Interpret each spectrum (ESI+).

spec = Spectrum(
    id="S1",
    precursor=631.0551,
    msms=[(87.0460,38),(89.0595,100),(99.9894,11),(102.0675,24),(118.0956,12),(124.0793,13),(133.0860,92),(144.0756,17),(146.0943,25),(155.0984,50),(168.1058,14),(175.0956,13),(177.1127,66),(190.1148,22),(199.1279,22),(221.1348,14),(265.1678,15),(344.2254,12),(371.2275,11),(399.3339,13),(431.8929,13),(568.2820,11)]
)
Small ions: 144.0756 C5H10N3O2+, 89.0595 C4H9O2+. Commonly read as 89.0595 (polyethylene glycol unit), though other structures fit. Elutes at 4.4 min.

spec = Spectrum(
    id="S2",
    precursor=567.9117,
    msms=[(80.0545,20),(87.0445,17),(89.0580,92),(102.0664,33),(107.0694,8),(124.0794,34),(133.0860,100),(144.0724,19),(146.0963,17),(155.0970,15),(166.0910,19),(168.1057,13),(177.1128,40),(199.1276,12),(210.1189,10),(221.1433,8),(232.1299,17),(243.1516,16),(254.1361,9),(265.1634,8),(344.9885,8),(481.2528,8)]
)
Small ions: 146.0963 C10H12N+, 107.0694 C4H11O3+, 87.0445 C4H7O2+. Elutes at 4.4 min.

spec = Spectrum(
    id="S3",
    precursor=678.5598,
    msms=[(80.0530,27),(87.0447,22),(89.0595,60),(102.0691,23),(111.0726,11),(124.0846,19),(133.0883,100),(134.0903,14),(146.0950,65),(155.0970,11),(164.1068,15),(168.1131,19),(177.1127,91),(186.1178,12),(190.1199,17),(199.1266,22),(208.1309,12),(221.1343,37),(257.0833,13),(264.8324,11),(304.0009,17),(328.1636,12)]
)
Small ions: 89.0595 C4H9O2+, 87.0447 C4H7O2+. Commonly read as 89.0595 (polyethylene glycol unit), though other structures fit. Elutes at 4.4 min.

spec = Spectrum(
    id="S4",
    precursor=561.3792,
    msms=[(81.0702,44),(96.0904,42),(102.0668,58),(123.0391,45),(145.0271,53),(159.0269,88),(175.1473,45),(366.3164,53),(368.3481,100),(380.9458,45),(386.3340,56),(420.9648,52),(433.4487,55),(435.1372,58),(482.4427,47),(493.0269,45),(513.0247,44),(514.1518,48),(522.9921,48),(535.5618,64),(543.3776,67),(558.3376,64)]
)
Best ion formula, uncertain: C33H53O7+. Elutes at 4.7 min.

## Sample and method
Species: Homo sapiens
Acquired on: impact
Sample metadata: extract: ethanol-water (9:1); clinical group: healthy; method: C18 reverse phase, ESI positive, Maxis Impact HD; material: feces; time: day 2
Dataset: Malawi Legume Study
Accession: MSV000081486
